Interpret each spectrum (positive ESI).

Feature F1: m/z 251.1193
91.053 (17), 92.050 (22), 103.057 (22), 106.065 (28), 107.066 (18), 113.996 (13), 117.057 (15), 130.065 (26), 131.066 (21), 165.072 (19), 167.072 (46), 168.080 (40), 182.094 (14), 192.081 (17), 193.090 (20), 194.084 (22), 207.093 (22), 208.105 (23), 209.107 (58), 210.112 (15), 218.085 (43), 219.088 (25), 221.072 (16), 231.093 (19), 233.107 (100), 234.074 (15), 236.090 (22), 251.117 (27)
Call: Tentative composition C16H15N2O+. (p = 0.59). RT = 5.3 min.
Peaks:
m/z 91.053 C7H7+
m/z 92.050 C6H6N+
m/z 106.065 C7H8N+
m/z 130.065 C9H8N+
m/z 168.080 C12H10N+ (loss of C4H5NO)
m/z 192.081 C14H10N+ (loss of C2H5NO)
m/z 209.107 C14H13N2+ (loss of C2H2O)
m/z 221.072 C14H9N2O+ (loss of C2H6)
m/z 233.107 C16H13N2+ (loss of H2O)
m/z 251.117 C16H15N2O+ precursor

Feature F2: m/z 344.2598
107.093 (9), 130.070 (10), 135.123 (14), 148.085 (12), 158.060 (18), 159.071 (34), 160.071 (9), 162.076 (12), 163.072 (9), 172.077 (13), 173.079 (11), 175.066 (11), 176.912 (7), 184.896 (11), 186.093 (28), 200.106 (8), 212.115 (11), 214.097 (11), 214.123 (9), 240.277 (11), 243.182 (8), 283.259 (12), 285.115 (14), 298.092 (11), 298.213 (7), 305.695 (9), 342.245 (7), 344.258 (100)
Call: Tentative composition C22H34NO2+. RT = 7.9 min

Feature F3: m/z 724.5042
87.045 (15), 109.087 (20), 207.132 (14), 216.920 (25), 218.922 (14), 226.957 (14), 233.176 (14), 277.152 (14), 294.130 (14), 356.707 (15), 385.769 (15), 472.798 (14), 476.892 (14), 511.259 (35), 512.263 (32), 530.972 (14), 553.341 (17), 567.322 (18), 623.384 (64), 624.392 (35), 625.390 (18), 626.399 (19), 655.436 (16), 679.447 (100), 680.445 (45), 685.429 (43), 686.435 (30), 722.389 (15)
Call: Neutral losses: C2H7N to 679.447. Small ions: 87.045 C4H7O2+. No confident formula. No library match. RT = 11.7 min

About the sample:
Organism listed for the study: Homo sapiens
MS platform: maXis
Preparation in this study: Isolates grown on Todd Hewitt agar plates, extracted and analyzed by LC-MS on a maXis qTOF.
Study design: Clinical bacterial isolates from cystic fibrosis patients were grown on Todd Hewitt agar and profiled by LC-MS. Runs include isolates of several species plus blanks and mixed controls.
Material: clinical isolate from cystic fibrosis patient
Medium: Todd Hewitt agar
Dataset: CF Strains Todd Hewitt Agar
Accession: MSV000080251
